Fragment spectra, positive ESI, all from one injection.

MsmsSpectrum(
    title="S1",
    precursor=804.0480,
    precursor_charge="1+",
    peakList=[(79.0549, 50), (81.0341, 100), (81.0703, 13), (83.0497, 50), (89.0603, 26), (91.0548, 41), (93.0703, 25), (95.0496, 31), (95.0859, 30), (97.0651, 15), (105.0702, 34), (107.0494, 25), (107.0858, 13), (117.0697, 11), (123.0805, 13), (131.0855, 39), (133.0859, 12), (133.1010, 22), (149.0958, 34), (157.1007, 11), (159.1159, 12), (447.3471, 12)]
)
Fragments with one fitting formula: 157.1007 C12H13+, 149.0958 C10H13O+, 131.0855 C10H11+, 123.0805 C8H11O+, 117.0697 C9H9+, 107.0858 C8H11+, 107.0494 C7H7O+, 105.0702 C8H9+, 97.0651 C6H9O+, 95.0859 C7H11+, 95.0496 C6H7O+, 93.0703 C7H9+, 91.0548 C7H7+, 89.0603 C4H9O2+, 83.0497 C5H7O+, 81.0703 C6H9+, 81.0341 C5H5O+, 79.0549 C6H7+. Often a marker: 91.0548 (benzyl or tropylium), 89.0603 (polyethylene glycol unit); isomers are possible. Retention time: 309 s.

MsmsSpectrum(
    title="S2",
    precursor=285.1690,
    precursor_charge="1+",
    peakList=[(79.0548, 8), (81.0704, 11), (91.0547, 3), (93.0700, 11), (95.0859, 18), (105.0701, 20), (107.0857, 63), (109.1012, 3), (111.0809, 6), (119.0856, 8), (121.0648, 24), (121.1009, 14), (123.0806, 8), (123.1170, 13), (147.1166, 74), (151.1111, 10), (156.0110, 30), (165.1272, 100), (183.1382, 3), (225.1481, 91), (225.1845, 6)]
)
Fragments with one fitting formula: 165.1272 C11H17O+, 147.1166 C11H15+, 123.1170 C9H15+, 123.0806 C8H11O+, 121.1009 C9H13+, 121.0648 C8H9O+, 119.0856 C9H11+, 111.0809 C7H11O+, 107.0857 C8H11+, 105.0701 C8H9+, 95.0859 C7H11+, 93.0700 C7H9+, 81.0704 C6H9+, 79.0548 C6H7+. Retention time: 310 s.

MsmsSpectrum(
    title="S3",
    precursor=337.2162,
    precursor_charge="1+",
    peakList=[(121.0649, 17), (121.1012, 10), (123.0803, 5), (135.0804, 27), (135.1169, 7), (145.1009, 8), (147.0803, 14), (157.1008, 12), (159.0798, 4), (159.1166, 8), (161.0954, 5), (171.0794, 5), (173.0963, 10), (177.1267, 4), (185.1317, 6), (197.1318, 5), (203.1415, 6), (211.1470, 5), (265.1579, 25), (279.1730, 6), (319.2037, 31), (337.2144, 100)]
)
Fragments with one fitting formula: 159.1166 C12H15+, 157.1008 C12H13+, 145.1009 C11H13+, 135.1169 C10H15+, 135.0804 C9H11O+, 123.0803 C8H11O+, 121.1012 C9H13+, 121.0649 C8H9O+. Retention time: 312 s.

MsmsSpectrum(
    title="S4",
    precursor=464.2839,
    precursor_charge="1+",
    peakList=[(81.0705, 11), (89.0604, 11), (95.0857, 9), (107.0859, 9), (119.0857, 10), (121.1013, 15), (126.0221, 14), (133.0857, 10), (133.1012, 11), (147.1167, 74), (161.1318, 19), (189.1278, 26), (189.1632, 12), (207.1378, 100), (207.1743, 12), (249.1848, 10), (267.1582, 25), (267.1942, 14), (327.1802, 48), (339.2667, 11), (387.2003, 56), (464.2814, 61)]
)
Fragments with one fitting formula: 161.1318 C12H17+, 147.1167 C11H15+, 121.1013 C9H13+, 119.0857 C9H11+, 107.0859 C8H11+, 95.0857 C7H11+, 89.0604 C4H9O2+, 81.0705 C6H9+. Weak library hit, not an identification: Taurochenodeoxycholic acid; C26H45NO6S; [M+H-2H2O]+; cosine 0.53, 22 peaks. Retention time: 313 s.

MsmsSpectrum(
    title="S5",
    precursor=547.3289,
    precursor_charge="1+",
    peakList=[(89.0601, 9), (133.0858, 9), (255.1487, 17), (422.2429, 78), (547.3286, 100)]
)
Fragments with one fitting formula: 89.0601 C4H9O2+. Retention time: 316 s.

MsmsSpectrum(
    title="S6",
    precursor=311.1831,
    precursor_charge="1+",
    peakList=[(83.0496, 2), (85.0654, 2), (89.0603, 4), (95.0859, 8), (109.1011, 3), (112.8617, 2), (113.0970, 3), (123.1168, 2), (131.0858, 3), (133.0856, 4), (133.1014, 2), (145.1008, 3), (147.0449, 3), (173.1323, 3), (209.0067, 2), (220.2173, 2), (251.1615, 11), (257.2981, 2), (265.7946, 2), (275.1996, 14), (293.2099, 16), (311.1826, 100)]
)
Fragments with one fitting formula: 173.1323 C13H17+, 145.1008 C11H13+, 131.0858 C10H11+, 123.1168 C9H15+, 109.1011 C8H13+, 95.0859 C7H11+, 89.0603 C4H9O2+, 85.0654 C5H9O+, 83.0496 C5H7O+. Often a marker: 89.0603 (polyethylene glycol unit); isomers are possible. Retention time: 316 s.

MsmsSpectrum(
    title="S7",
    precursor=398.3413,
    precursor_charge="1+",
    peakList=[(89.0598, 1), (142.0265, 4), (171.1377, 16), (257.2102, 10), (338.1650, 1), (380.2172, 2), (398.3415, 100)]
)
Fragments with one fitting formula: 171.1377 C10H19O2+, 89.0598 C4H9O2+. Retention time: 316 s.

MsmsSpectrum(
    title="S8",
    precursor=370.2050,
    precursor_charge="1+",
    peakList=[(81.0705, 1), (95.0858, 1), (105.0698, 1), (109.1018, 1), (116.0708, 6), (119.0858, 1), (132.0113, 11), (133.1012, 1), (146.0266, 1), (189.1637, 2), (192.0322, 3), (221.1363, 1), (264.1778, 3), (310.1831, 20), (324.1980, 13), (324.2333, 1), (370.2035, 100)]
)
Fragments with one fitting formula: 116.0708 C5H10NO2+. Retention time: 317 s.

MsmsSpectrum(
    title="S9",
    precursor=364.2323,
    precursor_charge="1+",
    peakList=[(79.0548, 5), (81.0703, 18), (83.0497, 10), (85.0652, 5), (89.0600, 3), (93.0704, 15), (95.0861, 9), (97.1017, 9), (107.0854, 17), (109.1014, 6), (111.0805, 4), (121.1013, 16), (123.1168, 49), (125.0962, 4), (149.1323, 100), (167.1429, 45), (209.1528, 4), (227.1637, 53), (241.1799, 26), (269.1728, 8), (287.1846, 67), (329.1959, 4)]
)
Fragments with one fitting formula: 167.1429 C11H19O+, 149.1323 C11H17+, 123.1168 C9H15+, 121.1013 C9H13+, 109.1014 C8H13+, 107.0854 C8H11+, 97.1017 C7H13+, 95.0861 C7H11+, 93.0704 C7H9+, 85.0652 C5H9O+, 83.0497 C5H7O+, 81.0703 C6H9+. Retention time: 319 s.

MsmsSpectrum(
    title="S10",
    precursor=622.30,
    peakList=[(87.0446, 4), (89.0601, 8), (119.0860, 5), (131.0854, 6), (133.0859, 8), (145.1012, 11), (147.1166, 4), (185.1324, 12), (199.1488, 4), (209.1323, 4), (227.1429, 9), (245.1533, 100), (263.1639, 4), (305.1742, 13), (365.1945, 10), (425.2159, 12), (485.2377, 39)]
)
Fragments with one fitting formula: 145.1012 C11H13+, 131.0854 C10H11+, 89.0601 C4H9O2+. Retention time: 323 s.

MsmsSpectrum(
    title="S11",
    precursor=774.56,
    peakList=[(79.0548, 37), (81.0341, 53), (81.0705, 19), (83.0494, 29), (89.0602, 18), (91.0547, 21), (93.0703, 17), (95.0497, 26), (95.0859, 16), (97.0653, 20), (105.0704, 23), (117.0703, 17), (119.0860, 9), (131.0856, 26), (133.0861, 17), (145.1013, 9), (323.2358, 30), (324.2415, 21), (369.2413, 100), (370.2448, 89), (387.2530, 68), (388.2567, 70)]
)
Fragments with one fitting formula: 145.1013 C11H13+, 131.0856 C10H11+, 119.0860 C9H11+, 117.0703 C9H9+, 105.0704 C8H9+, 97.0653 C6H9O+, 95.0859 C7H11+, 95.0497 C6H7O+, 93.0703 C7H9+, 91.0547 C7H7+, 89.0602 C4H9O2+, 83.0494 C5H7O+, 81.0705 C6H9+, 81.0341 C5H5O+, 79.0548 C6H7+. Often a marker: 91.0547 (benzyl or tropylium), 89.0602 (polyethylene glycol unit); isomers are possible. Retention time: 326 s.

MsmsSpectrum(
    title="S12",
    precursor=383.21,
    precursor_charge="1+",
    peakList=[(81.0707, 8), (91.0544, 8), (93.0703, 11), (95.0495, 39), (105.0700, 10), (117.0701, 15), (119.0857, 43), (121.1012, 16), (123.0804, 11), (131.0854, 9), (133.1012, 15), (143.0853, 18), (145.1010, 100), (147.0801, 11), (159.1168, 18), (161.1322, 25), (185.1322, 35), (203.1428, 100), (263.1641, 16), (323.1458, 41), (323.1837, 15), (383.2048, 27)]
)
Fragments with one fitting formula: 161.1322 C12H17+, 159.1168 C12H15+, 145.1010 C11H13+, 143.0853 C11H11+, 131.0854 C10H11+, 123.0804 C8H11O+, 121.1012 C9H13+, 119.0857 C9H11+, 117.0701 C9H9+, 105.0700 C8H9+, 95.0495 C6H7O+, 93.0703 C7H9+, 91.0544 C7H7+. Retention time: 328 s.

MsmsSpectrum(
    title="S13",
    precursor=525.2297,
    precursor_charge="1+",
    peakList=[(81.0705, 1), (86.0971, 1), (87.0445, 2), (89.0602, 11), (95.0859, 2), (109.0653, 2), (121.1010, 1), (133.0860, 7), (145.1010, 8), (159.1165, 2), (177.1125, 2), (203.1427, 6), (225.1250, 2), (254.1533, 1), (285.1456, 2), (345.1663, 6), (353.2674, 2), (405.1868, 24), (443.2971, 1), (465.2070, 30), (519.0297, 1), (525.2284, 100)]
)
Fragments with one fitting formula: 159.1165 C12H15+, 145.1010 C11H13+, 95.0859 C7H11+, 89.0602 C4H9O2+, 87.0445 C4H7O2+. Often a marker: 89.0602 (polyethylene glycol unit); isomers are possible. Retention time: 332 s.

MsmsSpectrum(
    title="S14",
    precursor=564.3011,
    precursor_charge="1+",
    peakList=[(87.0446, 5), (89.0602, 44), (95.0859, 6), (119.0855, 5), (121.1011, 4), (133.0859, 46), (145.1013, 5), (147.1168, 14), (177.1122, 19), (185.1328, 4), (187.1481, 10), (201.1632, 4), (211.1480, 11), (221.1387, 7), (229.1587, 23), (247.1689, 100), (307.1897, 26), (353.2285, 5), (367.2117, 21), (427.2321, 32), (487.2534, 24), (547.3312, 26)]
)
Fragments with one fitting formula: 147.1168 C11H15+, 95.0859 C7H11+, 89.0602 C4H9O2+. Often a marker: 89.0602 (polyethylene glycol unit); isomers are possible. Retention time: 332 s.

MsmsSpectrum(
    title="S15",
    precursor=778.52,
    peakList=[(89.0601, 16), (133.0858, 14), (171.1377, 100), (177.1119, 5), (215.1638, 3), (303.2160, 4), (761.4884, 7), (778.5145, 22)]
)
Fragments with one fitting formula: 171.1377 C10H19O2+, 89.0601 C4H9O2+. Often a marker: 89.0601 (polyethylene glycol unit); isomers are possible. Retention time: 338 s.

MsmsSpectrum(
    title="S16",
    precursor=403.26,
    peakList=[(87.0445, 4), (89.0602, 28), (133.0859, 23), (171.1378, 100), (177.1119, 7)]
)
Fragments with one fitting formula: 171.1378 C10H19O2+, 89.0602 C4H9O2+. Often a marker: 89.0602 (polyethylene glycol unit); isomers are possible. Retention time: 339 s.

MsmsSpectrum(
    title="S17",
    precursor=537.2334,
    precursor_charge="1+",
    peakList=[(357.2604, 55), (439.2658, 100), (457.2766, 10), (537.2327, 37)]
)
Unknown. Retention time: 347 s.

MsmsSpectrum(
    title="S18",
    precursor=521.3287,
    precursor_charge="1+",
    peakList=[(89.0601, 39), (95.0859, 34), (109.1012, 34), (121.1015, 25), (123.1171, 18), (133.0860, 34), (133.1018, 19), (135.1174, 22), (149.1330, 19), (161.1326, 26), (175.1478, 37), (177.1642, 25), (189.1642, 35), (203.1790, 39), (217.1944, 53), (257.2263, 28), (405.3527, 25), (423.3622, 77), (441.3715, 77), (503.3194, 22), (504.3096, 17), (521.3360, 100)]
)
Fragments with one fitting formula: 161.1326 C12H17+, 149.1330 C11H17+, 135.1174 C10H15+, 123.1171 C9H15+, 121.1015 C9H13+, 109.1012 C8H13+, 95.0859 C7H11+, 89.0601 C4H9O2+. Often a marker: 89.0601 (polyethylene glycol unit); isomers are possible. Retention time: 350 s.

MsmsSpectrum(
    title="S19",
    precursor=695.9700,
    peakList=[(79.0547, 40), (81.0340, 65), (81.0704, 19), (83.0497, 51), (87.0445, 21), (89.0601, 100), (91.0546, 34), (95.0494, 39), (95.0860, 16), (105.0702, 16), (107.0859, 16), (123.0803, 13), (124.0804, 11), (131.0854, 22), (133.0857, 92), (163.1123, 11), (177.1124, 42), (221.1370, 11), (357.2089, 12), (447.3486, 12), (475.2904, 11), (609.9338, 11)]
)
Fragments with one fitting formula: 163.1123 C11H15O+, 131.0854 C10H11+, 123.0803 C8H11O+, 107.0859 C8H11+, 105.0702 C8H9+, 95.0860 C7H11+, 95.0494 C6H7O+, 91.0546 C7H7+, 89.0601 C4H9O2+, 87.0445 C4H7O2+, 83.0497 C5H7O+, 81.0704 C6H9+, 81.0340 C5H5O+, 79.0547 C6H7+. Often a marker: 91.0546 (benzyl or tropylium), 89.0601 (polyethylene glycol unit); isomers are possible. Retention time: 353 s.

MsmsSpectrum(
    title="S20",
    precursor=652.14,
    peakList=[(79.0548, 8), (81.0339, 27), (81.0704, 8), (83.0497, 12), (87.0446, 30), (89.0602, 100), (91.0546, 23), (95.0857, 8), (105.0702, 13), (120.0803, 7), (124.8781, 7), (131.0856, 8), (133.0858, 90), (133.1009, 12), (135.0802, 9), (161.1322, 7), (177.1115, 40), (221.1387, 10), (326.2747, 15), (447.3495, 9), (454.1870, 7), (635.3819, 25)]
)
Fragments with one fitting formula: 161.1322 C12H17+, 135.0802 C9H11O+, 131.0856 C10H11+, 120.0803 C8H10N+, 105.0702 C8H9+, 95.0857 C7H11+, 91.0546 C7H7+, 89.0602 C4H9O2+, 87.0446 C4H7O2+, 83.0497 C5H7O+, 81.0704 C6H9+, 81.0339 C5H5O+, 79.0548 C6H7+. Often a marker: 91.0546 (benzyl or tropylium), 89.0602 (polyethylene glycol unit); isomers are possible. Retention time: 354 s.

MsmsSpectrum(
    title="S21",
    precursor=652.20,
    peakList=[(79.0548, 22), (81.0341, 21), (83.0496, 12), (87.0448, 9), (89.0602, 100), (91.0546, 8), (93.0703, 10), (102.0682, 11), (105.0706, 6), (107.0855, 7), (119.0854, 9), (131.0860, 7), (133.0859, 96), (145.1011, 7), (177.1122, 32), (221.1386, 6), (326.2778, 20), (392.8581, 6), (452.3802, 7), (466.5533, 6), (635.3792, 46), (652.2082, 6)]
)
Fragments with one fitting formula: 145.1011 C11H13+, 131.0860 C10H11+, 119.0854 C9H11+, 107.0855 C8H11+, 93.0703 C7H9+, 91.0546 C7H7+, 89.0602 C4H9O2+, 83.0496 C5H7O+, 81.0341 C5H5O+, 79.0548 C6H7+. Often a marker: 89.0602 (polyethylene glycol unit); isomers are possible. Retention time: 354 s.

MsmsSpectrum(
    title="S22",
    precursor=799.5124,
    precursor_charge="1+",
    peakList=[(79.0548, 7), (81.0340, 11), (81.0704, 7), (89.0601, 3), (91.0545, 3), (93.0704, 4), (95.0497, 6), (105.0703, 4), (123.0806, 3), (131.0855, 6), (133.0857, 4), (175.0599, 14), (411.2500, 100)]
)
Fragments with one fitting formula: 131.0855 C10H11+, 95.0497 C6H7O+, 81.0704 C6H9+, 81.0340 C5H5O+, 79.0548 C6H7+. Retention time: 356 s.

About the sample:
Organism or sample type: Homo sapiens
Mass spectrometer: Q Exactive
Material: feces
Method: Q Exactive
Data set: AMG SeedGrant
MassIVE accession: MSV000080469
